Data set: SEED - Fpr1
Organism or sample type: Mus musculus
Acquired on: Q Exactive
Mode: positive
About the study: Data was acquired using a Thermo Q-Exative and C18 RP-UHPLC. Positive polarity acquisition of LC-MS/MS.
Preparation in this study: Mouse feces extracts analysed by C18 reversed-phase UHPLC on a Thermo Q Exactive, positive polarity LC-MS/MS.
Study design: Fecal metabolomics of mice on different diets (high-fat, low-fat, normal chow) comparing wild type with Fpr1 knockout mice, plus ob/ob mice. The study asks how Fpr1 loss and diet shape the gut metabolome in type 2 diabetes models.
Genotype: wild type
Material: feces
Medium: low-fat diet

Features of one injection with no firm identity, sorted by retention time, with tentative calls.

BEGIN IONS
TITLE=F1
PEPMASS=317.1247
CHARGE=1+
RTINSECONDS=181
299.1993 100
159.0913 59 C10H11N2+ loss of C5H6N2O4
253.1952 51
299.1133 34 C15H15N4O3+ loss of H2O
144.0810 29 C10H10N+ loss of C5H7N3O4
81.0698 16 C6H9+
301.1555 14
119.0855 14 C9H11+ loss of C6H6N4O4
121.1011 13 C9H13+ loss of C6H4N4O4
105.0703 13 C8H9+
132.0804 12 C9H10N+ loss of C6H7N3O4
107.0854 12 C8H11+
109.1011 12 C8H13+
159.1167 10 C12H15+ loss of C3H2N4O4
70.0653 10 C4H8N+
171.1173 9 C13H15+ loss of C2H2N4O4
149.0594 9 C9H9O2+ loss of C6H8N4O2
135.1165 9
281.1878 9
79.0543 9 C6H7+
147.1169 9 C11H15+ loss of C4H2N4O4
131.0848 8 C10H11+ loss of C5H6N4O4
END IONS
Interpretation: C15H17N4O4+; most likely C15H16N4O4 as [M+H]+. No structure assigned. This scan alone may not settle the call. (p = 0.78)

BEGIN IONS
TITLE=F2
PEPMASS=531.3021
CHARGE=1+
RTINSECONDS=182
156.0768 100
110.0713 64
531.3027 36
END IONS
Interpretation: Small ions: 156.0768 C6H10N3O2+, 110.0713 C5H8N3+. Possible markers: 110.0713 (histidine immonium). Candidate ion formulas, none certain: C24H43N4O9+, score 0.21.

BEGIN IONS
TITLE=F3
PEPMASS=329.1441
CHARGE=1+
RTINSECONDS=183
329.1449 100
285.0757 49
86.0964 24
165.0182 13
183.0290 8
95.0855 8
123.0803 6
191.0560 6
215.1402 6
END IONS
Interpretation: Small ions: 123.0803 C8H11O+, 95.0855 C7H11+, 86.0964 C5H12N+. Possible markers: 86.0964 (leucine or isoleucine immonium).

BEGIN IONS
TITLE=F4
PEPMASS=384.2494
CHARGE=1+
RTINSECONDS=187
384.2513 100 precursor
180.1016 50 C10H14NO2+
110.0715 45 C5H8N3+
338.2423 22
166.0861 14 C9H12NO2+
194.0807 13 C10H12NO3+ loss of C9H22N2O2
303.1689 9
214.1093 8
156.0773 7 C6H10N3O2+
123.0789 7 C6H9N3+•
173.9070 7
133.1018 6 C10H13+
196.0981 6
END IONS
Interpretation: Best ion formula, uncertain: C19H34N3O5+. (p = 0.70)

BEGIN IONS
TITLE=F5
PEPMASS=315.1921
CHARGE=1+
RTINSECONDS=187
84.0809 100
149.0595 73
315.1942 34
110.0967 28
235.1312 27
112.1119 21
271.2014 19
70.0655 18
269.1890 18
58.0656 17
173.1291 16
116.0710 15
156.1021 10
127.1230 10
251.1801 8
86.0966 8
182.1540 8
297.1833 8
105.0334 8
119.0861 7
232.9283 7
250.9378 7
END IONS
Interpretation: Losses from the precursor: CO2 to 271.2014, C8H13NO5 to 112.1119. Small ions: 156.1021 C8H14NO2+, 127.1230 C7H15N2+, 119.0861 C9H11+, 116.0710 C5H10NO2+, 112.1119 C7H14N+, 110.0967 C7H12N+, 86.0966 C5H12N+, 84.0809 C5H10N+, 70.0655 C4H8N+, 58.0656 C3H8N+. Possible markers: 84.0809 (lysine or pipecolate immonium), 70.0655 (proline immonium).

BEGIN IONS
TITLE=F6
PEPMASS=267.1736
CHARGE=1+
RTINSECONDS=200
267.1753 100 precursor
143.0854 35 C11H11+ loss of C8H12O
173.0958 28 C12H13O+ loss of C7H10
211.1114 26 C15H15O+ loss of C4H8
187.1113 25 C13H15O+ loss of C6H8
95.0853 21 C7H11+ loss of C12H12O
133.1012 11 C10H13+ loss of C9H10O
197.0961 11 C14H13O+ loss of C5H10
161.0967 9 C11H13O+ loss of C8H10
225.1267 8 C16H17O+ loss of C3H6
81.0699 8 C6H9+ loss of C13H14O
79.0544 7 C6H7+ loss of C13H16O
119.0857 7 C9H11+ loss of C10H12O
107.0488 6 C7H7O+ loss of C12H16
109.0641 6 C7H9O+ loss of C12H14
93.0694 6 C7H9+ loss of C12H14O
145.1009 6 C11H13+ loss of C8H10O
155.0854 5 C12H11+ loss of C7H12O
101.0597 5
102.9832 5
175.9398 5
248.2526 5
END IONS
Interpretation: [M+H-H2O]+ of C19H24O2; a weak lead is Methyltrienolone, CC1(O)CCC2C3CCC4=CC(=O)CCC4=C3C=CC21C or something close to it. (p = 0.60).
Structure candidates for C19H24O2 [M+H-H2O]+, most likely first: Methyltrienolone, CC1(O)CCC2C3CCC4=CC(=O)CCC4=C3C=CC21C (38%); COc1ccc2c(c1)CCC1C2=CCC2(C)C(O)CCC12 (4%); none of these (58%)

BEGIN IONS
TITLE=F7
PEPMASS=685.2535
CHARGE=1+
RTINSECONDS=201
462.2028 100 C26H28N3O5+
463.2098 68
587.2840 60
360.2069 28 C23H26N3O+
464.2172 28
404.1957 27
560.1704 26 C26H30N3O9S+ loss of C7H11NO
344.1751 15 C22H22N3O+
418.2134 15 C25H28N3O3+
297.1244 11
390.1814 10 C23H24N3O3+
346.1909 9 C22H24N3O+
588.2918 8
273.1222 8
568.3675 8
199.2130 8
140.0680 8
622.5296 8
445.1995 7
180.1022 7 C10H14NO2+
299.1366 7
288.8586 7
END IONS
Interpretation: C33H41N4O10S+; most likely C33H40N4O10S as [M+H]+. No structure assigned. Class: Tetrapyrroles and derivatives. (p = 0.76).
Structure candidates for C33H40N4O10S [M+H]+, most likely first: CCC1=C(C)C(=CC2=NC(=Cc3[nH]c(CC4NC(=O)C(C)=C4C(C)OS(=O)(=O)O)c(C)c3CCC(=O)O)C(CCC(=O)O)=C2C)NC1=O (in silico) (10%); none of these (90%)

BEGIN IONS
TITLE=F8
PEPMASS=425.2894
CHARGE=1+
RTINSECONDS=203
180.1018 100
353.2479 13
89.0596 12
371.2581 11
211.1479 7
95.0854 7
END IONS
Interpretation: C24H41O6+; most likely C24H40O6 as [M+H]+. No structure assigned. Some main peaks are unassigned, so the spectrum may be mixed.

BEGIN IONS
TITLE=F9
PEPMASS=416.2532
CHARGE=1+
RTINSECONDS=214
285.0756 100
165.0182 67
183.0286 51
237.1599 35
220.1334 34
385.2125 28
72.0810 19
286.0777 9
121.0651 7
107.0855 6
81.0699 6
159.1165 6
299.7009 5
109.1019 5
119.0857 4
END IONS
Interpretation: Losses from the precursor: CH5N to 385.2125. Small ions: 159.1165 C12H15+, 121.0651 C8H9O+, 107.0855 C8H11+, 81.0699 C6H9+, 72.0810 C4H10N+.

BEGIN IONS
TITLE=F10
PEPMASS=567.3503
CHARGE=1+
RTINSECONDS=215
567.3497 100 precursor
549.3391 11 C29H50NaO8+ loss of H2O
432.0666 7
319.1378 6 C14H23O8+
END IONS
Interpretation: Best ion formula, uncertain: C29H52NaO9+. (p = 0.63)

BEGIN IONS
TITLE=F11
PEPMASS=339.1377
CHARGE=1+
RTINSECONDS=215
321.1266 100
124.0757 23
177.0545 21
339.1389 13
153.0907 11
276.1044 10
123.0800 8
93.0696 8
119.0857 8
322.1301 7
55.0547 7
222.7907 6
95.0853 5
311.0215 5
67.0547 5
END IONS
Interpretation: Losses from the precursor: H2O to 321.1266. Small ions: 124.0757 C7H10NO+, 119.0857 C9H11+, 95.0853 C7H11+, 93.0696 C7H9+, 67.0547 C5H7+, 55.0547 C4H7+. Candidate ion formulas, none certain: C16H23N2O4S+, score 0.32.

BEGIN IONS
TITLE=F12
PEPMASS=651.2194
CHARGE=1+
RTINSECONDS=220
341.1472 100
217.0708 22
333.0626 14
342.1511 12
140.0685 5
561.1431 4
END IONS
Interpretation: Best ion formula, uncertain: C36H36NaO10+. Another ion of the same compound would help confirm this.

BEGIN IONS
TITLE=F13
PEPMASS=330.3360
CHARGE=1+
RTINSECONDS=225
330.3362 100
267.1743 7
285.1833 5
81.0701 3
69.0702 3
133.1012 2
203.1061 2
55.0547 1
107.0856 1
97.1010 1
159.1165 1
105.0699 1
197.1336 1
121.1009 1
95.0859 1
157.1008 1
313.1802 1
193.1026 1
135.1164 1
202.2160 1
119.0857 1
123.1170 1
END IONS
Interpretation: The ion is C20H44NO2+. This scan alone may not settle the call.

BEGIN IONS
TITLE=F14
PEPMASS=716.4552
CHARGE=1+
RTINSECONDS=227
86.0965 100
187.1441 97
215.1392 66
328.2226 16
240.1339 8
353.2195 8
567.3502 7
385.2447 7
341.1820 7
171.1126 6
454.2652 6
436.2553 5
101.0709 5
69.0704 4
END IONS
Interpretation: Small ions: 171.1126 C8H15N2O2+, 101.0709 C4H9N2O+, 86.0965 C5H12N+. Possible markers: 86.0965 (leucine or isoleucine immonium).

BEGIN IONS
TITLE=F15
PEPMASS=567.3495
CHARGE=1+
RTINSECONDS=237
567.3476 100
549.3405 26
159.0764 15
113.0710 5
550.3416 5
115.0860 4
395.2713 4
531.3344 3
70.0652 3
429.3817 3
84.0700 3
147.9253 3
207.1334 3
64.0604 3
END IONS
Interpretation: Losses from the precursor: H2O to 549.3405. Small ions: 159.0764 C6H11N2O3+, 115.0860 C5H11N2O+, 113.0710 C5H9N2O+, 70.0652 C4H8N+. Candidate ion formulas, none certain: C27H47N6O7+, score 0.26.

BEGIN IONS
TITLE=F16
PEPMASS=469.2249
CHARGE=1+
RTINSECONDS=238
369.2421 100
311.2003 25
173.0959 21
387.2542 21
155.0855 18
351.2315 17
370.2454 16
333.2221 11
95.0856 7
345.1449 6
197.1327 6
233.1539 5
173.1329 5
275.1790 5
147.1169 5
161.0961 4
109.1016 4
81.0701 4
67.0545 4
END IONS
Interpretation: Small ions: 155.0855 C12H11+, 95.0856 C7H11+.

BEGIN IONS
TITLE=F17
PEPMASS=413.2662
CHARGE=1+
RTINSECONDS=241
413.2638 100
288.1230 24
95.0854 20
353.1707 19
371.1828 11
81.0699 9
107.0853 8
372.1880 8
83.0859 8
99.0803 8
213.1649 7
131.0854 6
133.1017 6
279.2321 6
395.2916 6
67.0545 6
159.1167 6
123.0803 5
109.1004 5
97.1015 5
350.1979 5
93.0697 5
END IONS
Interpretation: Small ions: 159.1167 C12H15+, 133.1017 C10H13+, 131.0854 C10H11+, 123.0803 C8H11O+, 107.0853 C8H11+, 99.0803 C6H11O+, 97.1015 C7H13+, 95.0854 C7H11+, 93.0697 C7H9+, 83.0859 C6H11+, 81.0699 C6H9+, 67.0545 C5H7+.

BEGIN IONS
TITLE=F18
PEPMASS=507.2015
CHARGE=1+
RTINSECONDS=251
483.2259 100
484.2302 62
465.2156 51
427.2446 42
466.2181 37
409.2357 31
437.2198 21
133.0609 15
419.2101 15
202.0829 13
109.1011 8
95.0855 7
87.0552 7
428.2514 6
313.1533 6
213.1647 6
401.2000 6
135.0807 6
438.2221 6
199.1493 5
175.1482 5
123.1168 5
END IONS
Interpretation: The ion is C24H36NaO8S+. This scan alone may not settle the call. Some main peaks are unassigned, so the spectrum may be mixed.

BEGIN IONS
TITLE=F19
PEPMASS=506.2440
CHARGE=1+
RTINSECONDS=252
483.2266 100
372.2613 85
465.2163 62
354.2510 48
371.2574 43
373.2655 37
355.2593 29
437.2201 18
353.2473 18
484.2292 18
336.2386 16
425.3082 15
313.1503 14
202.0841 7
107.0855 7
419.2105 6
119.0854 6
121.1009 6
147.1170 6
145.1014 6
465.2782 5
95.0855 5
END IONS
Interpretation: Small ions: 147.1170 C11H15+, 145.1014 C11H13+, 121.1009 C9H13+, 119.0854 C9H11+, 107.0855 C8H11+, 95.0855 C7H11+.

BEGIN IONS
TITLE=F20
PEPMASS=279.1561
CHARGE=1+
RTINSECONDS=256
235.1670 100 C13H24NaO2+ loss of CO2
149.0232 29
81.0700 14 C6H9+ loss of C8H15NaO4
236.1702 7
279.1563 5 precursor
95.0854 4 C7H11+ loss of C7H13NaO4
END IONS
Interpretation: Best ion formula, uncertain: C14H24NaO4+. (p = 0.74)

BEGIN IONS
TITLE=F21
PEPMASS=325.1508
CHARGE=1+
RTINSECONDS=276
325.1509 100 precursor
95.0856 15 C7H11+
170.0929 13
81.0699 10 C6H9+
147.1164 10 C11H15+ loss of C6H7N2NaO3
169.1008 8 C13H13+ loss of C4H9N2NaO3
137.0954 8 C9H13O+ loss of C8H9N2NaO2
109.1012 7 C8H13+
125.0963 7 C8H13O+
64.0481 7
84.9596 7
97.0645 7 C6H9O+
169.0855 6 C9H13O3+ loss of C8H9N2Na
53.9277 6
END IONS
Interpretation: C17H22N2NaO3+; most likely C17H22N2O3 as [M+Na]+. No structure assigned. Another ion of the same compound would help confirm this. (p = 0.75)

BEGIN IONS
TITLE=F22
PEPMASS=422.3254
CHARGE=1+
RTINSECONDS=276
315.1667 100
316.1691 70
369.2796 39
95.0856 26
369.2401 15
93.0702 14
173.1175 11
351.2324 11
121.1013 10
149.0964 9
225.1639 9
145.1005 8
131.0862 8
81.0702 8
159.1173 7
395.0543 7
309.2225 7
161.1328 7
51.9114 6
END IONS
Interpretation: Best ion formula, uncertain: C25H44NO4+. This scan alone may not settle the call.
